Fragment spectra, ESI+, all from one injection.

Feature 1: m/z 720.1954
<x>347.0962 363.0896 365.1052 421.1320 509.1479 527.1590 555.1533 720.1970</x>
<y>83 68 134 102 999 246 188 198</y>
<assignment>"" "C12H20NaO11+" "C12H22NaO11+" "C15H26NaO12+" "C18H30NaO15+" "" "C19H32NaO17+" "C27H39NNaO20+ precursor"</assignment>
Tentatively HMBOA dihexose, COc1ccc2c(c1)OC(OC1OC(CO)C(O)C(OC3OC(CO)C(OC4OC(CO)C(O)C(O)C4O)C(O)C3O)C1O)C(=O)N2O or a related isomer (C27H39NO20, [M+Na]+). Observed at 1.7 min.

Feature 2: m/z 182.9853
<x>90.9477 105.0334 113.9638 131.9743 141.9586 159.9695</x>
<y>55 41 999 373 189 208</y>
Likely inorganic or metal-containing ion. Observed at 1.2 min.

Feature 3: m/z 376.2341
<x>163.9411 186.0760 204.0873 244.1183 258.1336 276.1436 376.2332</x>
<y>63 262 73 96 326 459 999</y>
Formula candidates: C18H34NO7+ (90% of fragment height). If C18H34NO7+: assigned ions: 276.1436 C12H22NO6+, 258.1336 C12H20NO5+, 244.1183 C11H18NO5+, 204.0873 C8H14NO5+, 186.0760 C8H12NO4+. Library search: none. Observed at 1.3 min.

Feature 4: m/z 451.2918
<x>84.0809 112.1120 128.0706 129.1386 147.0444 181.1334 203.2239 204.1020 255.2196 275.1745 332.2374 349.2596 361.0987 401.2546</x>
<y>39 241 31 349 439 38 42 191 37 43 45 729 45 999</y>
Formula candidates: C23H39N4O5+ (92% of fragment height). The first would be C23H38N4O5 as [M+H]+. If C23H39N4O5+: fragment formulas: 401.2546 C22H33N4O3+, 349.2596 C19H33N4O2+, 275.1745 C16H23N2O2+, 204.1020 C12H14NO2+, 203.2239 C10H27N4+, 147.0444 C9H7O2+, 129.1386 C7H17N2+, 112.1120 C7H14N+. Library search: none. Observed at 1.4 min.

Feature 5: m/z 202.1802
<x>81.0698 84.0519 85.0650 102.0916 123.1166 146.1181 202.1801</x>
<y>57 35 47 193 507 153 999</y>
<assignment>"C6H9+" "" "C5H9O+" "C5H12NO+" "C9H15+ loss of C2H9NO2" "C7H16NO2+ loss of C4H8" "C11H24NO2+ precursor"</assignment>
[M+H]+ of C11H23NO2, probably 4-Hydroxy-1-(2-hydroxyethyl)-2,2,6,6-tetramethylpiperidine, CC1(C)CC(O)CC(C)(C)N1CCO. Observed at 1.6 min.
Chance of each structure for C11H23NO2 [M+H]+: 4-Hydroxy-1-(2-hydroxyethyl)-2,2,6,6-tetramethylpiperidine, CC1(C)CC(O)CC(C)(C)N1CCO (0.80) | 1-(1-hydroxyethyl)-2,2,6,6-tetramethylpiperidin-4-ol, CC(O)N1C(C)(C)CC(O)CC1(C)C (0.05) | not listed (0.15)

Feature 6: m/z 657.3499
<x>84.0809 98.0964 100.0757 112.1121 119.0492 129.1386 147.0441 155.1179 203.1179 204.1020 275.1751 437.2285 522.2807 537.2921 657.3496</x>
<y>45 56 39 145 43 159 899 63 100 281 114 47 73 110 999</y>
<assignment>"C5H10N+" "C6H12N+" "C5H10NO+" "C7H14N+" "C8H7O+" "C7H17N2+" "C9H7O2+" "C8H15N2O+" "C12H15N2O+" "C12H14NO2+" "C16H23N2O2+" "C22H33N2O7+" "C26H40N3O8+" "C26H41N4O8+" "C34H49N4O9+ precursor"</assignment>
Best ion formula, uncertain: C34H49N4O9+. Observed at 1.6 min.
Chance of each structure for C34H48N4O9 [M+H]+: O=C1CC(c2ccc(O)cc2)NCCCNCCCCN(C(=O)C=Cc2ccc(OC3OC(CO)C(O)C(O)C3O)cc2)CCCN1 (in silico) (0.11) | O=C1CC(c2ccc(OC3OC(CO)C(O)C(O)C3O)cc2)NCCCNCCCCN(C(=O)C=Cc2ccc(O)cc2)CCCN1 (in silico) (0.03) | not listed (0.86)

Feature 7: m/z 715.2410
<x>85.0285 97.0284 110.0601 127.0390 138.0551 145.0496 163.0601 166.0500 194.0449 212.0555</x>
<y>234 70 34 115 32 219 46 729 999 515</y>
<assignment>"C4H5O2+" "C5H5O2+" "" "C6H7O3+" "" "C6H9O4+" "C6H11O5+" "C8H8NO3+" "C9H8NO4+" "C9H10NO5+"</assignment>
Tentatively HMBOA dihexose, COc1ccc2c(c1)OC(OC1OC(CO)C(O)C(OC3OC(CO)C(OC4OC(CO)C(O)C(O)C4O)C(O)C3O)C1O)C(=O)N2O or a related isomer (C27H39NO20, [M+NH4]+). Observed at 1.6 min.
Chance of each structure for C27H39NO20 [M+NH4]+: HMBOA dihexose, COc1ccc2c(c1)OC(OC1OC(CO)C(O)C(OC3OC(CO)C(OC4OC(CO)C(O)C(O)C4O)C(O)C3O)C1O)C(=O)N2O (0.23) | not listed (0.77)

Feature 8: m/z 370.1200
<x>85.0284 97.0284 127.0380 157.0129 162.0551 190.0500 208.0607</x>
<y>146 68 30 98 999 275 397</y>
Low-mass fragments fit 97.0284 C5H5O2+, 85.0284 C4H5O2+. Formula: undetermined. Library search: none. Observed at 1.4 min.

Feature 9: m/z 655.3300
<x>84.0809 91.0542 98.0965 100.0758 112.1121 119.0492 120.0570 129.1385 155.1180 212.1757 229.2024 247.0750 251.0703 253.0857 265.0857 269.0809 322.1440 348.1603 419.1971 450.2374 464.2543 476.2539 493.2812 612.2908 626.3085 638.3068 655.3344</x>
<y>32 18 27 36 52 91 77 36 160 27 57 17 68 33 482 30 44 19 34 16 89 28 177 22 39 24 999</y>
Low-mass fragments fit 155.1180 C8H15N2O+, 129.1385 C7H17N2+, 112.1121 C7H14N+, 100.0758 C5H10NO+, 98.0965 C6H12N+, 84.0809 C5H10N+. Formula candidates: C29H47N6O11+ (96% of fragment height). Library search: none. Observed at 1.7 min.

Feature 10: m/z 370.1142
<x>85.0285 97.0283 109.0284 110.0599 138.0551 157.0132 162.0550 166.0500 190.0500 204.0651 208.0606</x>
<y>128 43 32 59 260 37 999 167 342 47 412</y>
<assignment>"C4H5O2+" "C5H5O2+" "" "C6H8NO+" "C7H8NO2+" "" "C9H8NO2+" "C8H8NO3+" "C10H8NO3+" "C11H10NO3+" "C10H10NO4+"</assignment>
Likely formula C16H19NO9 ([M+H]+, ion C16H20NO9+). Observed at 1.5 min.

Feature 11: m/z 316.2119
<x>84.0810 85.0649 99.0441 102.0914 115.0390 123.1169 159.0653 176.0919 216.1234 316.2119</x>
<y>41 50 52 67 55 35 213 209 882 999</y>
<assignment>"C5H10N+" "C5H9O+" "C5H7O2+" "C5H12NO+" "C5H7O3+" "" "C7H11O4+" "C7H14NO4+" "C10H18NO4+" "C16H30NO5+ precursor"</assignment>
[M+H]+ of C16H29NO5; best candidate, uncertain: COC(=O)CCC(=O)OCCN1C(C)(C)CC(O)CC1(C)C. Observed at 1.5 min.
Chance of each structure for C16H29NO5 [M+H]+: COC(=O)CCC(=O)OCCN1C(C)(C)CC(O)CC1(C)C (0.66) | C=C(CC(=O)OC)OOCCN1C(C)(C)CC(O)CC1(C)C (0.06) | COC(=O)CCC(=O)OCCN1C(C)(C)CCC(O)C1(C)C (0.03) | not listed (0.25)

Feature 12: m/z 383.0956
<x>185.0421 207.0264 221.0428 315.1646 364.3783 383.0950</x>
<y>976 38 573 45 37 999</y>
<assignment>"C6H10NaO5+" "" "C9H10NaO5+" "" "" "C15H20NaO10+ precursor"</assignment>
Likely formula C15H20O10 ([M+Na]+, ion C15H20NaO10+). Observed at 1.4 min.
Chance of each structure for C15H20O10 [M+Na]+: Benzoic acid + 1O, 2MeO, O-Hex, COc1cc(C(=O)OC2OC(CO)C(O)C(O)C2O)cc(OC)c1O (0.18) | Glucosyringic acid, COc1cc(C(=O)O)cc(OC)c1OC1OC(CO)C(O)C(O)C1O (0.08) | COc1cc(C(=O)OC2OC(CO)C(O)C(O)C2O)cc(O)c1OC (0.06) | COc1cc(C(=O)O)cc(CO)c1OC1OC(CO)C(O)C(O)C1O (0.05) | COc1cc(OC)c(OC2OC(CO)C(O)C(O)C2O)c(C(=O)O)c1 (0.04) | not listed (0.59)

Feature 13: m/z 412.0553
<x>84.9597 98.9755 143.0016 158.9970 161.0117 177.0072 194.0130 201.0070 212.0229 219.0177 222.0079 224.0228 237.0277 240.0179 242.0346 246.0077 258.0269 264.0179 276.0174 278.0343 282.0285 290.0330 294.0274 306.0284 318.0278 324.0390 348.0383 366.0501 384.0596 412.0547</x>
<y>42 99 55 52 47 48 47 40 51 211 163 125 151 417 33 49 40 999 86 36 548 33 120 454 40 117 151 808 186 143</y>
Likely metal adduct ion. Observed at 1.7 min.

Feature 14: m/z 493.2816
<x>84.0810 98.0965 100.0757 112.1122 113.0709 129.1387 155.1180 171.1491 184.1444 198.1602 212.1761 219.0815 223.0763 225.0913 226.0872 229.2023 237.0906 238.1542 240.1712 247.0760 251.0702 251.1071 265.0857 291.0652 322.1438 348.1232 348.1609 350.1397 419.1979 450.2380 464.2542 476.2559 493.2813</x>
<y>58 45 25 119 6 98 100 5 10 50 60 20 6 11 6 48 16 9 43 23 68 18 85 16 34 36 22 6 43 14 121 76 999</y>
<assignment>"C5H10N+" "C6H12N+" "C5H10NO+" "C7H14N+" "C5H9N2O+" "C7H17N2+" "C8H15N2O+" "C9H19N2O+" "C9H18N3O+" "C10H20N3O+" "C11H22N3O+" "C16H11O+" "C15H11O2+" "C15H13O2+" "C14H12NO2+" "C11H25N4O+" "C16H13O2+" "" "C12H22N3O2+" "C17H11O2+" "C16H11O3+" "C17H15O2+" "C17H13O3+" "C18H11O4+" "C20H20NO3+" "C21H18NO4+" "C22H22NO3+" "C21H20NO4+" "C25H27N2O4+ loss of C3H10N2" "C26H32N3O4+ loss of C2H5N" "C27H34N3O4+ loss of CH3N" "C28H34N3O4+ loss of NH3" "C28H37N4O4+ precursor"</assignment>
Tentatively O=C1C2c3cc(ccc3OC2c2ccc(O)cc2)C2CC(O)=NCCCN1CCCCNCCCN2 or a related isomer (C28H36N4O4, [M+H]+). Likely class: 2-arylbenzofuran flavonoids. Observed at 1.4 min.
Chance of each structure for C28H36N4O4 [M+H]+: O=C1C2c3cc(ccc3OC2c2ccc(O)cc2)C2CC(O)=NCCCN1CCCCNCCCN2 (0.42) | O=C1CC2NCCCNCCCCN(CCCN1)C(=O)C1c3c(cccc32)OC1c1ccc(O)cc1 (0.13) | O=C1CC2NCCCNCCCCN(CCCN1)C(=O)C=Cc1ccc(O)c(c1)Oc1ccc2cc1 (0.06) | not listed (0.39)

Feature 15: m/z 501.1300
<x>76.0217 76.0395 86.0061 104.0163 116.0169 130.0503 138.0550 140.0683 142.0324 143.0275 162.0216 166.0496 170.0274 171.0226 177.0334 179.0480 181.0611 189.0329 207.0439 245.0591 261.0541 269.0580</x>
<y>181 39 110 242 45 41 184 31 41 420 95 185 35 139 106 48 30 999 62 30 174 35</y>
<assignment>"C2H6NS+" "" "C3H4NS+" "C3H6NOS+" "C4H6NOS+" "C5H8NO3+" "C7H8NO2+" "" "C6H8NOS+" "C5H7N2OS+" "C5H8NO3S+" "C8H8NO3+" "" "" "" "C5H11N2O3S+" "" "" "" "" "" ""</assignment>
Best ion formula, uncertain: C19H25N4O10S+. Observed at 1.4 min.

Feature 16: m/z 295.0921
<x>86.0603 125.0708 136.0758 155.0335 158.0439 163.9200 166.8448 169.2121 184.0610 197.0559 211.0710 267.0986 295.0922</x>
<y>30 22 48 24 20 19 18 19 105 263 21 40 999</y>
<assignment>"C4H8NO+" "C6H9N2O+" "C8H10NO+" "C7H7O4+" "" "" "" "" "C8H10NO4+" "C8H9N2O4+ loss of C5H6O2" "C9H11N2O4+ loss of C4H4O2" "C12H15N2O5+ loss of CO" "C13H15N2O6+ precursor"</assignment>
The ion is C13H15N2O6+. This scan alone may not settle the call. Observed at 1.5 min.

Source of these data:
Sample origin: Zea mays, Bacillus subtilis
Mass spectrometer: Q-Exactive
Preparation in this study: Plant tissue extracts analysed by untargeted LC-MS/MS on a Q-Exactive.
Sample metadata: material: sprout; time: time point T3
Data set: Corn Time Laps II
